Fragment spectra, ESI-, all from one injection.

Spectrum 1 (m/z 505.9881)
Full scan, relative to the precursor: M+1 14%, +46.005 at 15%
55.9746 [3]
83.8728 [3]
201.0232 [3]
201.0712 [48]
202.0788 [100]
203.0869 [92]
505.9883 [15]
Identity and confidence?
Probably not a sample metabolite as such: copper adduct ion, CuC13H18N3O12Cl-. tR 5.9 min. Collision energy 10.

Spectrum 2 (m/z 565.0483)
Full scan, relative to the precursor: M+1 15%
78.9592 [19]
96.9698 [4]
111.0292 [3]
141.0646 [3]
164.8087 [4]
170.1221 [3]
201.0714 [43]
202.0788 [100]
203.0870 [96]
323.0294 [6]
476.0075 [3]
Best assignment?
Likely formula C15H24N2O17P2 ([M-H]-, ion C15H23N2O17P2-). tR 5.9 min. Collision energy 50.
Ranked candidates for C15H24N2O17P2 [M-H]-: Uridine diphosphate glucose, O=c1nc(O)ccn1C1OC(COP(=O)(O)OP(=O)(O)OC2OC(CO)C(O)C(O)C2O)C(O)C1O (0.30); not listed (0.70)

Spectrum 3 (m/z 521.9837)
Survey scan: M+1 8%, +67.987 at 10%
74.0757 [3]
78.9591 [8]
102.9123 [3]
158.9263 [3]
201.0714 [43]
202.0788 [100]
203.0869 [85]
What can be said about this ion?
Ion formula C10H15N5O14P3-; adduct and structure open. tR 5.9 min. Collision energy 40.

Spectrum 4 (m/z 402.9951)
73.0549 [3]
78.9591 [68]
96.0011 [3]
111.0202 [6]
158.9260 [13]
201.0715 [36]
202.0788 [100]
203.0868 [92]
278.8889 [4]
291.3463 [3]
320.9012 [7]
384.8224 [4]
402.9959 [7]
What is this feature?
Assigned ions: 111.0202 C4H3N2O2-, 78.9591 O3P-. Ion formula C9H13N2O12P2-; adduct and structure open. Much of the strong signal is not assigned to this ion. The spectrum may be mixed. tR 6.0 min. Collision energy 50.

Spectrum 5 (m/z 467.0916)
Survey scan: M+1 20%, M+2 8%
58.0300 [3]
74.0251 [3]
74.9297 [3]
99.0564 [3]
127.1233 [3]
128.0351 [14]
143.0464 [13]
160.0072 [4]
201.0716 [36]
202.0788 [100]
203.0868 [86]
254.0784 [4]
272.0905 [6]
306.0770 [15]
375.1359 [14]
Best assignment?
Ranked ion formulas (unconfirmed): C23H19N2O7S-, score 0.85. If right, neutral C23H20N2O7S, [M-H]-. Under C23H19N2O7S-: assigned ions: 306.0770 C18H12NO4-, 128.0351 C5H6NO3-. tR 6.0 min. Collision energy 40.

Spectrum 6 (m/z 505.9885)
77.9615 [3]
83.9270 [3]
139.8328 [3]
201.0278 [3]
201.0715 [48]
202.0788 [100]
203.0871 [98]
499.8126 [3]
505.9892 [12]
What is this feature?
Probably not a sample metabolite as such: copper adduct ion, CuC13H18N3O12Cl-. tR 6.0 min. Collision energy 10.

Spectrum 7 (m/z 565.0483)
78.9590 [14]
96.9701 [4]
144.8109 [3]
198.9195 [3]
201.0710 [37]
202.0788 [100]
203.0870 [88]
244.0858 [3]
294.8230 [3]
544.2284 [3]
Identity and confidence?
Fragments: 96.9701 H2O4P-, 78.9590 O3P-. Likely formula C15H24N2O17P2 ([M-H]-, ion C15H23N2O17P2-). tR 6.0 min. Collision energy 50.
Ranked candidates for C15H24N2O17P2 [M-H]-: Uridine diphosphate glucose, O=c1nc(O)ccn1C1OC(COP(=O)(O)OP(=O)(O)OC2OC(CO)C(O)C(O)C2O)C(O)C1O (0.30); not listed (0.70)

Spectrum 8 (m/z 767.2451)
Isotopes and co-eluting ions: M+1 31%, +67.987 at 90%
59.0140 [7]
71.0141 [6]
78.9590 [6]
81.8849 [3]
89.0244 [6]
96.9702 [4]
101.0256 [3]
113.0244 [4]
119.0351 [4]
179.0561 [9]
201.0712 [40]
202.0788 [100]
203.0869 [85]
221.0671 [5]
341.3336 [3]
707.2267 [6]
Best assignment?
Fragments with one fitting formula: 89.0244 C3H5O3-, 71.0141 C3H3O2-, 59.0140 C2H3O2-. tR 6.1 min. Collision energy 40.

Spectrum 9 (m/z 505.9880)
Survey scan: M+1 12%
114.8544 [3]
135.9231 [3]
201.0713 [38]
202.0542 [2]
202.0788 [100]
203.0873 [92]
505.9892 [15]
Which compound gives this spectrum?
Probably not a sample metabolite as such: copper adduct ion, CuC13H18N3O12Cl-. tR 6.1 min. Collision energy 10.

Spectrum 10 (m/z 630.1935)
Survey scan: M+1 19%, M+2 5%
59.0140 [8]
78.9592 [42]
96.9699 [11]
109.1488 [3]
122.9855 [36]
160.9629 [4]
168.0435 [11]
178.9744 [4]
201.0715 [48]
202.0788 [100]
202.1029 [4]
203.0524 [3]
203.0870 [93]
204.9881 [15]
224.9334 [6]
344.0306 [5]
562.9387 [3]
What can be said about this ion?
Fragments with one fitting formula: 59.0140 C2H3O2-. Ranked ion formulas (unconfirmed): C19H41N3O16PS-, score 0.32. tR 6.1 min. Collision energy 40.

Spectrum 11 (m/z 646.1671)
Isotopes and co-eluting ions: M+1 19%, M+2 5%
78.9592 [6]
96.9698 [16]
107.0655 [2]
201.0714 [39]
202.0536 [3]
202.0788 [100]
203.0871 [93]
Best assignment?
Ranked ion formulas (unconfirmed): C23H38NO16P2-, score 0.83. Under C23H38NO16P2-: peaks explained: 96.9698 H2O4P-, 78.9592 O3P-. tR 6.1 min. Collision energy 40.

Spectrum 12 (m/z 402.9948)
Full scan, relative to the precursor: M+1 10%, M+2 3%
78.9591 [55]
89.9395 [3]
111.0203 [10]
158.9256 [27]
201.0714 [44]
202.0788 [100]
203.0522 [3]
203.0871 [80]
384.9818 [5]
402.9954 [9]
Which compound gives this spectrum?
Assigned ions: 111.0203 C4H3N2O2-, 78.9591 O3P-. Ion formula C9H13N2O12P2-; adduct and structure open. Much of the strong signal is not assigned to this ion. tR 6.1 min. Collision energy 50.

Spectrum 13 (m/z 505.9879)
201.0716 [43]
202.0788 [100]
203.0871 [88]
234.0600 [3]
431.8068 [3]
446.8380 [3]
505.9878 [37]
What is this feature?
Probably not a sample metabolite as such: copper adduct ion, CuC13H18N3O12Cl-. tR 6.2 min. Collision energy 10.

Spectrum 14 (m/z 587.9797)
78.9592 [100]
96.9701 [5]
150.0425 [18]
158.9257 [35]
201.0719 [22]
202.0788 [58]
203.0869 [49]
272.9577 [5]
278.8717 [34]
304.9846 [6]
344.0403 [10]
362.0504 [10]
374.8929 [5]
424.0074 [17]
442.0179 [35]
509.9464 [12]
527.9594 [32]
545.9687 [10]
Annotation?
Mass differences fit C2H4O2 to 527.9594. The spectrum may be mixed. tR 6.2 min. Collision energy 40.

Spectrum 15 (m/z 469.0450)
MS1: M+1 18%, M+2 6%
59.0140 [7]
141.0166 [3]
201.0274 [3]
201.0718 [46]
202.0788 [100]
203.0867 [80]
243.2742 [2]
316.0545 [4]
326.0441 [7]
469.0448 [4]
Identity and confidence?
Probably not a sample metabolite as such: copper adduct ion, CuC13H26O12S-. tR 6.2 min. Collision energy 40.

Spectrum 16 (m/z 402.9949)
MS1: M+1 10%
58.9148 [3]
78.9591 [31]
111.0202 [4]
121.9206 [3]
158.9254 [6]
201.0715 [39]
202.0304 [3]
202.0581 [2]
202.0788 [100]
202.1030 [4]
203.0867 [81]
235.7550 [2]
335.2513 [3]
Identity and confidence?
Ion formula C9H13N2O12P2-; adduct and structure open. Much of the strong signal is not assigned to this ion. tR 6.2 min. Collision energy 50.

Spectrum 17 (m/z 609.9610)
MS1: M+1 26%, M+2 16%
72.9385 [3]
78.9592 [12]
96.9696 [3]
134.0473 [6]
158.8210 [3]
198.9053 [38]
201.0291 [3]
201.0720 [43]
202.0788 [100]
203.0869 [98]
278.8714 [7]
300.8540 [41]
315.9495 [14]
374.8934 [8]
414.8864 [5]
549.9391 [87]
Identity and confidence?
Mass differences fit C2H4O2 to 549.9391. Fragments with one fitting formula: 134.0473 C5H4N5-. tR 6.2 min. Collision energy 40.

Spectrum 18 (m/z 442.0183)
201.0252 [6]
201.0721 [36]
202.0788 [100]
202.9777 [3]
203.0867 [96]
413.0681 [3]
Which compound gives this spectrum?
Probably not a sample metabolite as such: copper adduct ion, CuC14H19O12-. tR 6.3 min. Collision energy 50.

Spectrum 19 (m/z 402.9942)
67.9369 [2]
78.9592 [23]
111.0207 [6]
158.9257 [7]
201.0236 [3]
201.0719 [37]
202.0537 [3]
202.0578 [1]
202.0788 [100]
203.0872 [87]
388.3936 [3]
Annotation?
Ion formula C9H13N2O12P2-; adduct and structure open. Much of the strong signal is not assigned to this ion. tR 6.3 min. Collision energy 50.

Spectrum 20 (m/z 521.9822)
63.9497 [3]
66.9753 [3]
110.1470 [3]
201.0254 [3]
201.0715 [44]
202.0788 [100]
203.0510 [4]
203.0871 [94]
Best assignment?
Ion formula C10H15N5O14P3-; adduct and structure open. tR 6.3 min. Collision energy 40.

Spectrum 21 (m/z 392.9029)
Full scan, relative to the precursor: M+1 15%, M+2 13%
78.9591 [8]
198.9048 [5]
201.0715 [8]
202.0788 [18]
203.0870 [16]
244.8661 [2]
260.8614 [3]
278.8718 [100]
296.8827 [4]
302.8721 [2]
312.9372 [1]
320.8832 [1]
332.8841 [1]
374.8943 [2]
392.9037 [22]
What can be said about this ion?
Likely inorganic or metal-containing ion. This scan alone may not settle the call. tR 6.3 min. Collision energy 40.

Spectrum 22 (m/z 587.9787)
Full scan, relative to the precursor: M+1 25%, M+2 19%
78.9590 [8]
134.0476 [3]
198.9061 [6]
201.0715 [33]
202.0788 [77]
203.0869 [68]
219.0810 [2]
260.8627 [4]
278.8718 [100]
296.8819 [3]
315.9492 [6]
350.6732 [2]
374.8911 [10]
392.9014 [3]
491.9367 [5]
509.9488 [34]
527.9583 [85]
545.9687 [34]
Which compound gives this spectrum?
Likely inorganic or metal-containing ion. tR 6.4 min. Collision energy 40.

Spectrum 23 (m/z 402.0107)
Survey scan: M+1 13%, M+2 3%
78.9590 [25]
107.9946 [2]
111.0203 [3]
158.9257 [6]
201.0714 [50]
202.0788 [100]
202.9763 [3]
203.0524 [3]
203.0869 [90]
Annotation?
Ion formula C9H14N3O11P2-; adduct and structure open. Much of the strong signal is not assigned to this ion. tR 6.4 min. Collision energy 50.

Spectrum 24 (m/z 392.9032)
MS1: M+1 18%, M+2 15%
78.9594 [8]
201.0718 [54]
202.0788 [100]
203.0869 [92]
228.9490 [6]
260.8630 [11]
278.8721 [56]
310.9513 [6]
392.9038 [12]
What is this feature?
Likely inorganic or metal-containing ion. This scan alone may not settle the call. tR 6.4 min. Collision energy 40.

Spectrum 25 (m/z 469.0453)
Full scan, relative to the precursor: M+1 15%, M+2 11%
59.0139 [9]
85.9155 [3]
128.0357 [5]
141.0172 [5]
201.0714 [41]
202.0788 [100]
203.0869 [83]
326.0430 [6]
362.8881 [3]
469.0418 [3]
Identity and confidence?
Probably not a sample metabolite as such: copper adduct ion, CuC13H26O12S-. tR 6.4 min. Collision energy 40.

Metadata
Instrument: Thermo Orbitrap Exploris 120
Preparation in this study: Cells extracted with cold 80% methanol, sonicated, dried and reconstituted. HILIC (Z-HILIC) LC with Orbitrap Exploris 120, negative ESI, full scan m/z 70-1050 at 120000 resolution, data-dependent MS2.
This injection: run type: pooled QC; chromatography: HILIC; Atlantis Premier BEH Z-HILIC Column (2.1 × 100 mm, 1.7 μm); material: Tumor cells
Title: Metabolic Flux Analysis of Glycolysis and the Pentose Phosphate Pathway Using U-¹³C-Glucose Stable Isotope Tracing in Wild-type and sgTIGAR HT-29 Cl.16E Cells
Repository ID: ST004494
